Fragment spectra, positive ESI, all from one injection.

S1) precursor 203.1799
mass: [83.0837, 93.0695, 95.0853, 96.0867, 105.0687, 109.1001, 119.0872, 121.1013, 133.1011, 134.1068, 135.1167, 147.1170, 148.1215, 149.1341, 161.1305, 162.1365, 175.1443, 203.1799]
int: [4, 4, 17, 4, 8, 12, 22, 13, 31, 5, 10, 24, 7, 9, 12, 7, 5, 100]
ann: [null, "C7H9+", "C7H11+", null, null, "C8H13+ loss of C7H10", null, "C9H13+ loss of C6H10", "C10H13+ loss of C5H10", null, "C10H15+ loss of C5H8", "C11H15+ loss of C4H8", null, null, null, null, null, "precursor"]
-> C15H23+; most likely C15H24O as [M+H-H2O]+. No structure assigned. This scan alone may not settle the call. RT 7.9 min.
Ranked candidates for C15H24O [M+H-H2O]+: CC1=C2C=C(C(C)C)CCC2(C)C(O)CC1, p=0.15; CC(C)C1=CC2=C(CCC2(C)O)C(C)CC1, p=0.10; not listed, p=0.75

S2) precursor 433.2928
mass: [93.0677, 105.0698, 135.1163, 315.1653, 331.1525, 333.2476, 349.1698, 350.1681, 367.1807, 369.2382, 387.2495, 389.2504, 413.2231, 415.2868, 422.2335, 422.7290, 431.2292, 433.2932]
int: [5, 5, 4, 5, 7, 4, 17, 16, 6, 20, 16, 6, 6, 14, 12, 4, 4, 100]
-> Mass differences fit C2H6O to 387.2495. Low-mass fragments fit 135.1163 C10H15+, 105.0698 C8H9+. RT 7.9 min.

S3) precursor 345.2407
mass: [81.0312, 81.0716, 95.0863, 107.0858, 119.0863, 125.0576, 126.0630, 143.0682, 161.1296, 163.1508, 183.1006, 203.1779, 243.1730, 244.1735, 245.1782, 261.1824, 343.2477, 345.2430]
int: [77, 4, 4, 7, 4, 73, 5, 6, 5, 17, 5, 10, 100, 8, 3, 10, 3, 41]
ann: ["C3H6NaO+", null, null, "C8H11+", "C9H11+", "C5H10NaO2+", null, "C5H12NaO3+", null, null, "C10H15O3+", null, null, null, null, "C15H26NaO2+ loss of C5H8O", null, "precursor"]
-> C20H34NaO3+; most likely C20H34O3 as [M+Na]+. No structure assigned. RT 7.9 min.
Ranked candidates for C20H34O3 [M+Na]+: CC(C)CC(=O)OC1CC2(C)OC(C)(C)C1CC1C(C)CCC12, p=0.11; CC1=CCC2(C)CCC(O)(C(C)C)C2C(OC(=O)CC(C)C)C1, p=0.05; CCC(C)C(=O)OC(C)(C)C12CC3CC(C1)C(C(C)(C)O)(C3)C2, p=0.04; not listed, p=0.80

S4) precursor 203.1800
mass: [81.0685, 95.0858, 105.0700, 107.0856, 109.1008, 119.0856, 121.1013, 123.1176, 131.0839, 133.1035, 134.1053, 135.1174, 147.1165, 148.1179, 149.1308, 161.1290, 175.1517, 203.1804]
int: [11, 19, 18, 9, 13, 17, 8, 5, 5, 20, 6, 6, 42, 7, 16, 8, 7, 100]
ann: [null, "C7H11+", "C8H9+ loss of C7H14", "C8H11+ loss of C7H12", "C8H13+ loss of C7H10", "C9H11+ loss of C6H12", "C9H13+ loss of C6H10", "C9H15+ loss of C6H8", null, null, null, "C10H15+ loss of C5H8", "C11H15+ loss of C4H8", null, null, null, null, "precursor"]
-> C15H23+; most likely C15H24O as [M+H-H2O]+. No structure assigned. This scan alone may not settle the call. RT 7.9 min.
Ranked candidates for C15H24O [M+H-H2O]+: CC1=C2C=C(C(C)C)CCC2(C)C(O)CC1, p=0.15; CC(C)C1=CC2=C(CCC2(C)O)C(C)CC1, p=0.10; not listed, p=0.75

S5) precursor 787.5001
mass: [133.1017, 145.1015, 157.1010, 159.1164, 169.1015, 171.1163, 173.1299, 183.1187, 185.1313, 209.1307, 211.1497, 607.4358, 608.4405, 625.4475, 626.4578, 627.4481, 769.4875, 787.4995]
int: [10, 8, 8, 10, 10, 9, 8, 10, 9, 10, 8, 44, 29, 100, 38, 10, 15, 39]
ann: ["C10H13+", "C11H13+", "C12H13+", "C12H15+", "C13H13+", "C13H15+", null, null, null, null, null, "C39H59O5+", null, "C39H61O6+", null, "C35H63O9+", "C45H69O10+ loss of H2O", "precursor"]
-> Best ion formula, uncertain: C45H71O11+. RT 7.9 min.

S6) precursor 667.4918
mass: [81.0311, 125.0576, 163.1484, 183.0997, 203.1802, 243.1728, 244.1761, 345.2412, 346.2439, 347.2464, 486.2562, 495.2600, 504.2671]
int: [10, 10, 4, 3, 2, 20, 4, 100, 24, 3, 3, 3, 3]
ann: ["C3H6NaO+", "C5H10NaO2+", null, null, null, null, null, "C22H33O3+", null, null, null, null, null]
-> Best ion formula, uncertain: C40H68NaO6+. RT 7.9 min.

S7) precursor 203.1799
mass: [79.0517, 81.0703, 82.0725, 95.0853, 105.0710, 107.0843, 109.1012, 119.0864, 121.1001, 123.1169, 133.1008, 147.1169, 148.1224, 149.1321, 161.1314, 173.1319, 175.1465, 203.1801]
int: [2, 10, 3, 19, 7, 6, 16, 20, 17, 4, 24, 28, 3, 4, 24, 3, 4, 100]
ann: [null, "C6H9+", null, "C7H11+", null, null, "C8H13+ loss of C7H10", "C9H11+ loss of C6H12", "C9H13+ loss of C6H10", "C9H15+ loss of C6H8", "C10H13+ loss of C5H10", "C11H15+ loss of C4H8", null, "C11H17+ loss of C4H6", "C12H17+ loss of C3H6", "C13H17+ loss of C2H6", null, "precursor"]
-> C15H23+; most likely C15H24O as [M+H-H2O]+. No structure assigned. This scan alone may not settle the call. RT 7.9 min.
Ranked candidates for C15H24O [M+H-H2O]+: CC1=C2C=C(C(C)C)CCC2(C)C(O)CC1, p=0.15; CC(C)C1=CC2=C(CCC2(C)O)C(C)CC1, p=0.10; not listed, p=0.75

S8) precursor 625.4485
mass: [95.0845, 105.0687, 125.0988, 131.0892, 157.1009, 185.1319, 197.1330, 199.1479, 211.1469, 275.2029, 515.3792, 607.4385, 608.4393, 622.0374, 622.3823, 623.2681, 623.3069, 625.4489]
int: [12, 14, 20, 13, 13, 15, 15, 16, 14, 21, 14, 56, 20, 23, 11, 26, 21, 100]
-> Mass differences fit H2O to 607.4385. Low-mass fragments fit 157.1009 C12H13+. RT 7.9 min.

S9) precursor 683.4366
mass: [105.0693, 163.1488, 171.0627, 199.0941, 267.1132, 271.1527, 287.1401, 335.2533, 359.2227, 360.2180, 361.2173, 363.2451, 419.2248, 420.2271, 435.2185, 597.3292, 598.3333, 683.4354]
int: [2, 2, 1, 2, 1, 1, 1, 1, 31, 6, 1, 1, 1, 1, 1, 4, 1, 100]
ann: ["C8H9+", "C12H19+", null, null, null, null, null, null, "C22H31O4+", null, "C25H29O2+", null, null, null, null, null, null, "precursor"]
-> Likely Dereplicator Identification - 26-deoxylaidlomycin, CCC(=O)OC(C(C)C(=O)O)C(C)C1OC2(CCC(C)(C3CCC(C)(C4OC(C5OC(C)(O)C(C)CC5C)CC4C)O3)O2)CC(O)C1C (C37H62O11, [M+H]+). This scan alone may not settle the call. RT 7.9 min.
Ranked candidates for C37H62O11 [M+H]+: Dereplicator Identification - 26-deoxylaidlomycin, CCC(=O)OC(C(C)C(=O)O)C(C)C1OC2(CCC(C)(C3CCC(C)(C4OC(C5OC(C)(O)C(C)CC5C)CC4C)O3)O2)CC(O)C1C, p=0.75; not listed, p=0.25

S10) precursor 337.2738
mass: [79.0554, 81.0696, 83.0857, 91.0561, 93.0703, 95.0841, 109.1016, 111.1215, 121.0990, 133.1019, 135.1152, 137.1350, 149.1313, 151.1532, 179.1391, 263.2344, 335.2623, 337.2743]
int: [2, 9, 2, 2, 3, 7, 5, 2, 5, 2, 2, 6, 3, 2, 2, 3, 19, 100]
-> Ion formula C21H37O3+; adduct and structure open. This scan alone may not settle the call. RT 8.0 min.

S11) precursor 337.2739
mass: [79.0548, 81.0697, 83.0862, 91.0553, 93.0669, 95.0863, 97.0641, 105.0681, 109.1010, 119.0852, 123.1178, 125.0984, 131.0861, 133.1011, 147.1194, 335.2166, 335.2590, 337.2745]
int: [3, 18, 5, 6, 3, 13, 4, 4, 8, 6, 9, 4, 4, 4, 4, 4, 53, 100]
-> Ion formula C21H37O3+; adduct and structure open. RT 8.1 min.

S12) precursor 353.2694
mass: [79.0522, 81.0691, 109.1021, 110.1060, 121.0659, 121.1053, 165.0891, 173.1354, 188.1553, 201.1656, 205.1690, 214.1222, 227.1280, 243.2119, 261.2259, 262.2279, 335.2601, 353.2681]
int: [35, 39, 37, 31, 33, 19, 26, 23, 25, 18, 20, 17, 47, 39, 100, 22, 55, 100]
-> Best ion formula, uncertain: C21H37O4+. Some main peaks are unassigned, so the spectrum may be mixed. RT 8.1 min.

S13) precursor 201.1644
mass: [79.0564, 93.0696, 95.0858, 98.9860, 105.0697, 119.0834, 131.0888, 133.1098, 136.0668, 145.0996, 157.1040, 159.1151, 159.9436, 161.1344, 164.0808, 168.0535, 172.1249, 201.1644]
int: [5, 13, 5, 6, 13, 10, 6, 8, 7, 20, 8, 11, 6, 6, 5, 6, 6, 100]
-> Ion formula C15H21+; adduct and structure open. RT 8.1 min.

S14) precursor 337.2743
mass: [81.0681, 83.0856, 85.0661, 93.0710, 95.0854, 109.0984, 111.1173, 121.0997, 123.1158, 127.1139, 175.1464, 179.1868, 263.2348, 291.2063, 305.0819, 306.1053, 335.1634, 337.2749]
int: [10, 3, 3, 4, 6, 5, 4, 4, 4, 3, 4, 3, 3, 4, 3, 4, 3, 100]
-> Best ion formula, uncertain: C21H37O3+. RT 8.1 min.

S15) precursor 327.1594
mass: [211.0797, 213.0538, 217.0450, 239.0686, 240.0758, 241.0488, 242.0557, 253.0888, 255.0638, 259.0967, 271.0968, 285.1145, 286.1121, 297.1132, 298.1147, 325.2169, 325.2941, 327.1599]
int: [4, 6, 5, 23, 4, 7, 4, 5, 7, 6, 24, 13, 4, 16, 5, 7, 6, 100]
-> Ion formula C20H23O4+; adduct and structure open. This scan alone may not settle the call. RT 8.1 min.

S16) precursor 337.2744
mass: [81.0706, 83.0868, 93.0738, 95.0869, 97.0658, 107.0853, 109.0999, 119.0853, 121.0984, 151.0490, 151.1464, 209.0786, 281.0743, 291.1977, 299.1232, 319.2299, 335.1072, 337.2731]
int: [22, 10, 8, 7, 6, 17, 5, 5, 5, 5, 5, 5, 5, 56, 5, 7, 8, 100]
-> Best ion formula, uncertain: C21H37O3+. RT 8.1 min.

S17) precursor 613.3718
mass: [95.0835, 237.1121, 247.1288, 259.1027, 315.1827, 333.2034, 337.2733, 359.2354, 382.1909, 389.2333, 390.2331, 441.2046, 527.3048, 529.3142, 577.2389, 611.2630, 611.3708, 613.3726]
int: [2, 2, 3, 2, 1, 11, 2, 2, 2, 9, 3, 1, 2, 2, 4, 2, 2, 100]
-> Best ion formula, uncertain: C34H54NaO8+. This scan alone may not settle the call. RT 8.1 min.

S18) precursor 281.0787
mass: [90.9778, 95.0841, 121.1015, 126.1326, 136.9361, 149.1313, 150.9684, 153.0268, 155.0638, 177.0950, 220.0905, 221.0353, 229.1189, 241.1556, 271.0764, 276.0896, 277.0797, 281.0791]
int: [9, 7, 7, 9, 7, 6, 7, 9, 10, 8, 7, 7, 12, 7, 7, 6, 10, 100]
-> Best ion formula, uncertain: C15H14NaO4+. This scan alone may not settle the call. RT 8.1 min.

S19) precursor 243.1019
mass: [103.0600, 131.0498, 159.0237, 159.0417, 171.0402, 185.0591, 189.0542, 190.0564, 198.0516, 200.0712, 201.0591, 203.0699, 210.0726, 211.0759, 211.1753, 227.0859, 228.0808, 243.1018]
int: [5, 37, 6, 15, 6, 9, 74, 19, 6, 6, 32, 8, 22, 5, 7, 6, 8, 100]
ann: [null, "C9H7O+", null, null, null, "C12H9O2+ loss of C3H6O", "C11H9O3+ loss of C4H6", null, null, null, null, "C12H11O3+ loss of C3H4", null, null, null, null, null, "precursor"]
-> C15H15O3+; most likely C15H14O3 as [M+H]+. No structure assigned. RT 8.1 min.
Ranked candidates for C15H16O4 [M+H-H2O]+: Auraptenol, C=C(C)C(O)Cc1c(OC)ccc2ccc(=O)oc12, p=0.06; Micromarin F, COc1ccc2ccc(=O)oc2c1CC=C(C)CO, p=0.05; not listed, p=0.89

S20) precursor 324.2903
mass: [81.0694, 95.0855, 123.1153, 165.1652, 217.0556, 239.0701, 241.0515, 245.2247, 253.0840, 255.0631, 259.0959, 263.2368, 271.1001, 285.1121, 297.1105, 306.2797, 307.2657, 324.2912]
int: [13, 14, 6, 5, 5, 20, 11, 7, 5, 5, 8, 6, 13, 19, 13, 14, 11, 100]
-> C20H38NO2+; most likely C20H37NO2 as [M+H]+. No structure assigned. RT 8.1 min.

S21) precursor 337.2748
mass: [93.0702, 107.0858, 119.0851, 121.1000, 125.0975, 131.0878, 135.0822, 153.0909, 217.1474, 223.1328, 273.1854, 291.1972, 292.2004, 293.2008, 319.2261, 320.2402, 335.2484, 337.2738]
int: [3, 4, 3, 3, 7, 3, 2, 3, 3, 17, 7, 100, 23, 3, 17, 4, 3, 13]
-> Ion formula C21H37O3+; adduct and structure open. This scan alone may not settle the call. Some main peaks are unassigned, so the spectrum may be mixed. RT 8.2 min.

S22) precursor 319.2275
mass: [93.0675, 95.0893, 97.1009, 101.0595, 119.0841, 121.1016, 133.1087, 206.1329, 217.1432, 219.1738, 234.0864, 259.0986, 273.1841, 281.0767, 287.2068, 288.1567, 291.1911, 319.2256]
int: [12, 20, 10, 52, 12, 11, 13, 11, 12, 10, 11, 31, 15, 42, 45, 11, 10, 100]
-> Best ion formula, uncertain: C20H31O3+. Some main peaks are unassigned, so the spectrum may be mixed. RT 8.2 min.

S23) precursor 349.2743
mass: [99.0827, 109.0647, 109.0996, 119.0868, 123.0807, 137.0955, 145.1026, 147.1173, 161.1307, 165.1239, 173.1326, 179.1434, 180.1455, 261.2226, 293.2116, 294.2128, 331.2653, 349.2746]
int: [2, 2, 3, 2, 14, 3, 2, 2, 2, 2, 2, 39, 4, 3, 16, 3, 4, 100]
ann: [null, "C7H9O+", null, null, "C8H11O+", "C9H13O+", null, "C11H15+", null, null, "C13H17+", "C12H19O+", null, null, "C18H29O3+ loss of C4H8", null, null, "precursor"]
-> C22H37O3+; most likely C22H36O3 as [M+H]+. No structure assigned. This scan alone may not settle the call. RT 8.2 min.
Ranked candidates for C22H36O3 [M+H]+: CCCC=Cc1oc(CCCCCCCCCCC(=O)O)c(C)c1C, p=0.30; not listed, p=0.70

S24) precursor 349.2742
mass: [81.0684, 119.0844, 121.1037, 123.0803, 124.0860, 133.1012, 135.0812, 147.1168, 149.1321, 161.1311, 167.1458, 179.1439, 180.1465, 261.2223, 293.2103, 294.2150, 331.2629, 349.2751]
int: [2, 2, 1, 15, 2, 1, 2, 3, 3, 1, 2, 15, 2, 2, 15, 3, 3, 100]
ann: [null, null, null, "C8H11O+", null, "C10H13+", "C9H11O+", "C11H15+", "C11H17+", null, null, null, null, null, "C18H29O3+ loss of C4H8", null, "C22H35O2+ loss of H2O", "precursor"]
-> C22H37O3+; most likely C22H36O3 as [M+H]+. No structure assigned. RT 8.2 min.
Ranked candidates for C22H36O3 [M+H]+: CCCC=Cc1oc(CCCCCCCCCCC(=O)O)c(C)c1C, p=0.30; not listed, p=0.70

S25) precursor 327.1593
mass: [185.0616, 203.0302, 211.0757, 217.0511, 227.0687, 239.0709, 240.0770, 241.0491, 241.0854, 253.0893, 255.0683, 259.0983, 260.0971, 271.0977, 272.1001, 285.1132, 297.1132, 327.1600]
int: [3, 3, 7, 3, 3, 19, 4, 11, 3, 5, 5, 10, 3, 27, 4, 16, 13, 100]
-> Ion formula C20H23O4+; adduct and structure open. This scan alone may not settle the call. RT 8.2 min.

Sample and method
Sample origin: Citrus sinensis
Instrument: maXis 4G
Preparation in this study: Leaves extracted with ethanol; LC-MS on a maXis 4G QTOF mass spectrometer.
Material: leaf
Extract: ethanol
Method: maXis 4G LC-MS
Project: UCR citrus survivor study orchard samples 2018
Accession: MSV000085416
